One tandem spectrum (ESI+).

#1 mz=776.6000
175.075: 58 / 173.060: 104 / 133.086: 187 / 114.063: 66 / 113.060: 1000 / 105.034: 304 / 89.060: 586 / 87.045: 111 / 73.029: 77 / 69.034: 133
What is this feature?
Small ions: 113.060 C6H9O2+, 89.060 C4H9O2+, 87.045 C4H7O2+, 73.029 C3H5O2+, 69.034 C4H5O+. Possible markers: 89.060 (polyethylene glycol unit). tR 1209 s.

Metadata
Species: Theonella swinhoei
MS platform: Q Exactive
Preparation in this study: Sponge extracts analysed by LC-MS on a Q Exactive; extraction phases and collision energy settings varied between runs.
Project: Theonella swinhoei (white chemotype)
